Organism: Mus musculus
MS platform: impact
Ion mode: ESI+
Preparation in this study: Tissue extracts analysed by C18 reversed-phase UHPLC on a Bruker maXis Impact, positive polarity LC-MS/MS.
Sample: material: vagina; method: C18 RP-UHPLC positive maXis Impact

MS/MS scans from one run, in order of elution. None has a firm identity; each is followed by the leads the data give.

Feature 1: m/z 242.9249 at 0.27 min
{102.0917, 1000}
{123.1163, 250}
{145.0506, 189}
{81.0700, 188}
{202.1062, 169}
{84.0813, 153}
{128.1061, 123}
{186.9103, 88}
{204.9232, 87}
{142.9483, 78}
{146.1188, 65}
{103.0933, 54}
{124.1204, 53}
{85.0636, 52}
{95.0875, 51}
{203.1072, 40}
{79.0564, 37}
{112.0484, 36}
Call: Not annotated.

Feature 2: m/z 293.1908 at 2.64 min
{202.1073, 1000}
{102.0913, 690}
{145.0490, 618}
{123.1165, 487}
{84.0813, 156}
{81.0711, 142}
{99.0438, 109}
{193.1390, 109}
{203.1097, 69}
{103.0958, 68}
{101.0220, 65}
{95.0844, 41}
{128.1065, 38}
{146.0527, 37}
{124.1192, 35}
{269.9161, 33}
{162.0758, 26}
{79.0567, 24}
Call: Low-mass fragments fit 123.1165 C9H15+, 102.0913 C5H12NO+, 84.0813 C5H10N+.

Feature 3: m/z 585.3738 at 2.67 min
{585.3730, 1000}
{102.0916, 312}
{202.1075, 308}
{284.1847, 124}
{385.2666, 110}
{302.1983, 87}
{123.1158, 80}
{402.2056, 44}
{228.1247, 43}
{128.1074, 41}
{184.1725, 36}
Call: Likely formula C30H52N2O9 ([M+H]+, ion C30H53N2O9+).
Peak assignments: 102.0916: C5H12NO+; 123.1158: C9H15+; 128.1074: C7H14NO+; 202.1075: C9H16NO4+; 228.1247: C14H16N2O+•; 284.1847: C15H26NO4+; 302.1983: C18H26N2O2+•; 585.3730: precursor

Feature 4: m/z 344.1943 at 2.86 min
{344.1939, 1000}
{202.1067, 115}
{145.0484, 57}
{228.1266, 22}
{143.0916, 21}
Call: Ion formula probably C17H27N3NaO3+. This ion alone may not settle the call.
Peak assignments: 202.1067: C10H15N2NaO+•; 344.1939: precursor

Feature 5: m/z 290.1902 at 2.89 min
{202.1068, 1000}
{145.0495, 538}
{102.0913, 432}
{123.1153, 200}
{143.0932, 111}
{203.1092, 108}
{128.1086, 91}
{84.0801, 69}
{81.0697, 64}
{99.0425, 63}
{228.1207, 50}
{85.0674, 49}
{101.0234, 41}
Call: Low-mass fragments fit 102.0913 C5H12NO+, 84.0801 C5H10N+, 81.0697 C6H9+.

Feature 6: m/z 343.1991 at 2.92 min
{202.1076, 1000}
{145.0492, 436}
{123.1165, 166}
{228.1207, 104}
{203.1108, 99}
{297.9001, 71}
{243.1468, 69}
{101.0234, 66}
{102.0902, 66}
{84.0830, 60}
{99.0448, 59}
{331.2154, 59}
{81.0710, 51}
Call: Low-mass fragments fit 123.1165 C9H15+, 101.0234 C4H5O3+.

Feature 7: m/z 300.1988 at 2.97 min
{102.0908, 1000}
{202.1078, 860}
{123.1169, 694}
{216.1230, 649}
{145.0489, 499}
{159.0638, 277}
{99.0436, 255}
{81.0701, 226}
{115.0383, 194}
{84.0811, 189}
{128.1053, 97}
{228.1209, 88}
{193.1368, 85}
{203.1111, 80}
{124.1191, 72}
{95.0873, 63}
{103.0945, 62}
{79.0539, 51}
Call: Probably not a sample metabolite as such: magnesium adduct ion, MgC12H31NO4Na+.

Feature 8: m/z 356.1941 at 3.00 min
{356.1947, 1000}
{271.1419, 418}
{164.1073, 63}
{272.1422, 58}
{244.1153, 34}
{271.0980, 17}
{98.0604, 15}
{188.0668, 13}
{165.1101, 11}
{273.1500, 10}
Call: Likely formula C18H27N3O3 ([M+Na]+, ion C18H27N3NaO3+). This ion alone may not settle the call.
Peak assignments: 164.1073: C10H14NO+; 271.1419: C14H20N2NaO2+ (C4H7NO lost); 356.1947: precursor

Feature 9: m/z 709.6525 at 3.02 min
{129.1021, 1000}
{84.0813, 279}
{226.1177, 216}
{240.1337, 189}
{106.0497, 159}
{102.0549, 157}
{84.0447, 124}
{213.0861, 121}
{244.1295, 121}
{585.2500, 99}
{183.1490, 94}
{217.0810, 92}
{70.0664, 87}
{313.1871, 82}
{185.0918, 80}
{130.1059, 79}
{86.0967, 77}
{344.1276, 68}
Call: Low-mass fragments fit 129.1021 C6H13N2O+, 106.0497 C3H8NO3+, 102.0549 C4H8NO2+, 86.0967 C5H12N+, 84.0813 C5H10N+, 84.0447 C4H6NO+.

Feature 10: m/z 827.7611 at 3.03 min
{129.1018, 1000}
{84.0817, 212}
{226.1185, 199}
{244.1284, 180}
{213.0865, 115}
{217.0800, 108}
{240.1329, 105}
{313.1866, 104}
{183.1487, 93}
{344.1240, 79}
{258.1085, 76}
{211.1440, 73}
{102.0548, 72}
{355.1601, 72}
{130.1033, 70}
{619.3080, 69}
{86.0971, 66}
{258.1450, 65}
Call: Low-mass fragments fit 129.1018 C6H13N2O+, 102.0548 C4H8NO2+.

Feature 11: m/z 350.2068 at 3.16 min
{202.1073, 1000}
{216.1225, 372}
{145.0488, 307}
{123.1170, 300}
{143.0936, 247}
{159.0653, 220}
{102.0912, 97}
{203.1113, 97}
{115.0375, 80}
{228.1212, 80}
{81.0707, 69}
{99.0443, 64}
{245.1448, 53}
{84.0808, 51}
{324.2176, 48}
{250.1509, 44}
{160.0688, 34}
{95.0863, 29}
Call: Likely formula C18H27N3O4 ([M+H]+, ion C18H28N3O4+). This scan alone may not settle the call.
Chance of each structure for C18H27N3O4 [M+H]+: 6% Leu-Ala-Phe, CC(C)CC(N)C(=O)NC(C)C(=O)NC(Cc1ccccc1)C(=O)O; 6% Phe-Ala-Ile, CCC(C)C(NC(=O)C(C)NC(=O)C(N)Cc1ccccc1)C(=O)O; 4% Phe-Ile-Ala, CCC(C)C(NC(=O)C(N)Cc1ccccc1)C(=O)NC(C)C(=O)O; 4% Ala-Phe-Leu, CC(C)CC(NC(=O)C(Cc1ccccc1)NC(=O)C(C)N)C(=O)O; 4% Phe-Leu-Ala, CC(C)CC(NC(=O)C(N)Cc1ccccc1)C(=O)NC(C)C(=O)O; 76% other
Peak assignments: 81.0707: C6H9+; 84.0808: C5H10N+; 99.0443: C5H7O2+; 102.0912: C5H12NO+; 123.1170: C9H15+; 145.0488: C6H9O4+; 159.0653: C7H11O4+; 202.1073: C9H16NO4+; 216.1225: C10H18NO4+

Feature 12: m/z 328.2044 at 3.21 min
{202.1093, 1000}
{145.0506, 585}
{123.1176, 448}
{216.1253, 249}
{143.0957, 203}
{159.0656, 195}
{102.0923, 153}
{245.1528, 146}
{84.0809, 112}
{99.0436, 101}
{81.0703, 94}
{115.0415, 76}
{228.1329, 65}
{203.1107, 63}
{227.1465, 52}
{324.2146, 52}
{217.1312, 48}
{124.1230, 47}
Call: Low-mass fragments fit 99.0436 C5H7O2+, 84.0809 C5H10N+, 81.0703 C6H9+.

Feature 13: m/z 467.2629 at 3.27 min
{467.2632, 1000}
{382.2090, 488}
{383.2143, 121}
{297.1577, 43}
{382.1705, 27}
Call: Ion formula probably C24H36N4NaO4+.
Chance of each structure for C24H36N4O4 [M+Na]+: 7% CCCNC(=O)N(C)CC1Oc2ncc(C3=CCCC3)cc2C(=O)N(C(C)CO)CC1C; 4% CC(C)NC(=O)N1CCC(CC(=O)O)C(CCN2CC3CC(C2)c2cccc(=O)n2C3)C1; 89% other
Peak assignments: 297.1577: C16H22N2NaO2+; 382.2090: C20H29N3NaO3+ (C4H7NO lost); 467.2632: precursor

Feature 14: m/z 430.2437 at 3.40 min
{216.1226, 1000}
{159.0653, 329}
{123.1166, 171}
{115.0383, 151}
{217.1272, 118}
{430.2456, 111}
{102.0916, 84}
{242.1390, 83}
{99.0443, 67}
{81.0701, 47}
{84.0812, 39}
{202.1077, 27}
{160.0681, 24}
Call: Likely COC(=O)CCC(=O)OCCN1C(C)(C)CC(OC(=O)CCC(=O)OC)CC1(C)C (C21H35NO8, [M+H]+). Likely class: Carboxylic acids and derivatives.
Chance of each structure for C21H35NO8 [M+H]+: 78% COC(=O)CCC(=O)OCCN1C(C)(C)CC(OC(=O)CCC(=O)OC)CC1(C)C; 22% other
Peak assignments: 81.0701: C6H9+; 99.0443: C5H7O2+; 102.0916: C5H12NO+; 115.0383: C5H7O3+ from *C(=O)CCC(=O)OC; 123.1166: C9H15+; 159.0653: C7H11O4+ from *CCOC(=O)CCC(=O)OC; 216.1226: C10H18NO4+; 242.1390: C12H20NO4+; 430.2456: precursor

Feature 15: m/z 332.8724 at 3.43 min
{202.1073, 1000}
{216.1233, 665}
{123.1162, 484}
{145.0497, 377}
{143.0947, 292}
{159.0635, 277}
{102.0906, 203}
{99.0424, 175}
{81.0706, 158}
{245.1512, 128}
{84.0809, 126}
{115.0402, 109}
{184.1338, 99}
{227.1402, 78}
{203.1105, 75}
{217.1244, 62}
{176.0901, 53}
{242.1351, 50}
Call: Low-mass fragments fit 123.1162 C9H15+, 84.0809 C5H10N+.

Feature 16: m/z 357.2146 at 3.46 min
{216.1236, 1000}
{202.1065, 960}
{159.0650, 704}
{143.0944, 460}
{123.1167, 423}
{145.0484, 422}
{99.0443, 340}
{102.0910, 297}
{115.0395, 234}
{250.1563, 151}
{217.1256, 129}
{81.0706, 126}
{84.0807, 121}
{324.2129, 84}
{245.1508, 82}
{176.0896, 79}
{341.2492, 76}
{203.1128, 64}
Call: Probably not a sample metabolite as such: magnesium adduct ion, MgC17H34N2O2Cl+.

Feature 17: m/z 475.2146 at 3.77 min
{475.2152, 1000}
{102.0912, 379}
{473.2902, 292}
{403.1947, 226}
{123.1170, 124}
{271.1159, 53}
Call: Low-mass fragments fit 123.1170 C9H15+, 102.0912 C5H12NO+.

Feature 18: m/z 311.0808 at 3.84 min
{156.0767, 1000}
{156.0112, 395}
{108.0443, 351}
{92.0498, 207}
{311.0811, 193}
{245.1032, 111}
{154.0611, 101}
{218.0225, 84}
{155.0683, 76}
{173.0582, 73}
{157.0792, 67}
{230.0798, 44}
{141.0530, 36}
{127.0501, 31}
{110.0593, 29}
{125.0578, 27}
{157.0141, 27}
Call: Likely Sulfadimethoxine, COc1cc(NS(=O)(=O)c2ccc(N)cc2)nc(OC)n1 (C12H14N4O4S, [M+H]+). Likely class: Benzene and substituted derivatives.
Chance of each structure for C12H14N4O4S [M+H]+: 79% Sulfadimethoxine, COc1cc(NS(=O)(=O)c2ccc(N)cc2)nc(OC)n1; 9% sulphamoprine, COc1cc(OC)nc(NS(=O)(=O)c2ccc(N)cc2)n1; 5% Sulfadoxine, COc1ncnc(NS(=O)(=O)c2ccc(N)cc2)c1OC; 7% other
Peak assignments: 92.0498: C6H6N+ from *c1ccc(N)cc1; 108.0443: C6H6NO+; 154.0611: C6H8N3O2+ from *Nc1cc(OC)nc(OC)n1; 156.0112: C6H6NO2S+ from *S(=O)(=O)c1ccc(N)cc1; 156.0767: C6H10N3O2+ from *Nc1cc(OC)nc(OC)n1; 218.0225: C6H8N3O4S+ from *S(=O)(=O)Nc1cc(OC)nc(OC)n1; 245.1032: C12H13N4O2+ (H2O2S lost); 311.0811: precursor

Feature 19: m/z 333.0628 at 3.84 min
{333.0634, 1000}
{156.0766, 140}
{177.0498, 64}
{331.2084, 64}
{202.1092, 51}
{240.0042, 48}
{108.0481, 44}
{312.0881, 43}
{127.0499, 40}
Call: Likely formula C12H14N4O4S ([M+Na]+, ion C12H14N4NaO4S+). This scan alone may not settle the call.
Chance of each structure for C12H14N4O4S [M+Na]+: 30% Sulfadoxine, COc1ncnc(NS(=O)(=O)c2ccc(N)cc2)c1OC; 7% Sulfadimethoxine, COc1cc(NS(=O)(=O)c2ccc(N)cc2)nc(OC)n1; 63% other
Peak assignments: 108.0481: C3H10NOS+; 127.0499: C5H7N2O2+; 156.0766: C6H10N3O2+; 177.0498: C6H8N3NaO2+•; 240.0042: C6H7N3NaO4S+ (C6H7N lost); 333.0634: precursor

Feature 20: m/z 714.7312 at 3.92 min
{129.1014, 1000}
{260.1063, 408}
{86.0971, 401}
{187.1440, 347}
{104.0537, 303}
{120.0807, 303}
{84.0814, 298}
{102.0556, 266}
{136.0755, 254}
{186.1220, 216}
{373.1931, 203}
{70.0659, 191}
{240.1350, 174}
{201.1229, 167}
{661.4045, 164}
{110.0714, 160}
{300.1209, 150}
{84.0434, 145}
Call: Low-mass fragments fit 136.0755 C8H10NO+, 120.0807 C8H10N+, 110.0714 C5H8N3+.

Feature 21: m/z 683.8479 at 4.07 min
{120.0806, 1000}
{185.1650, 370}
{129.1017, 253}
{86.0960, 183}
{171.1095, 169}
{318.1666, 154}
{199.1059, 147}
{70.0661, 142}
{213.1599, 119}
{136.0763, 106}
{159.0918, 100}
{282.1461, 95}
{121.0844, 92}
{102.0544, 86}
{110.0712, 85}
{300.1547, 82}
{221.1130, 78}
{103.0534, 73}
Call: Low-mass fragments fit 159.0918 C10H11N2+, 120.0806 C8H10N+, 110.0712 C5H8N3+, 102.0544 C4H8NO2+, 86.0960 C5H12N+.

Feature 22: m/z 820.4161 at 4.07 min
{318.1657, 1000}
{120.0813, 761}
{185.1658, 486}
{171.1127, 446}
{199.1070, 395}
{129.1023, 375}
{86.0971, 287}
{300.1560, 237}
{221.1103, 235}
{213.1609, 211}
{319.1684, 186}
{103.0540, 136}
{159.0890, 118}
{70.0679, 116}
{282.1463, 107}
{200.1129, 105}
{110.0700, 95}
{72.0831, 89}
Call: Low-mass fragments fit 171.1127 C8H15N2O2+, 129.1023 C6H13N2O+, 120.0813 C8H10N+, 103.0540 C8H7+.

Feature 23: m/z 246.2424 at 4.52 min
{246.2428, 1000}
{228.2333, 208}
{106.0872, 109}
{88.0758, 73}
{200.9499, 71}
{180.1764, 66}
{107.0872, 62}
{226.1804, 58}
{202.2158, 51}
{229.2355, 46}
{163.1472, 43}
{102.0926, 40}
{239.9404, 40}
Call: Composition C14H32NO2+; not identified further. This scan alone may not settle the call.

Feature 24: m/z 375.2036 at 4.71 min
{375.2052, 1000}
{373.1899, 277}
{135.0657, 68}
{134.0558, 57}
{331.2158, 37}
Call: Ion formula probably C22H28N2NaO2+. This ion alone may not settle the call.

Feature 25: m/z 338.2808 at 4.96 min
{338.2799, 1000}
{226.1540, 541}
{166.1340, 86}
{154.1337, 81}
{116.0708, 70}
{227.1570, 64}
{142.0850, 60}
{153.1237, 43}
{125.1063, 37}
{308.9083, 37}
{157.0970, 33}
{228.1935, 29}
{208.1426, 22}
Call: Ion formula probably C19H36N3O2+.
Peak assignments: 116.0708: C5H10NO2+; 125.1063: C7H13N2+; 154.1337: C8H16N3+; 157.0970: C7H13N2O2+; 166.1340: C9H16N3+; 226.1540: C11H20N3O2+; 338.2799: precursor
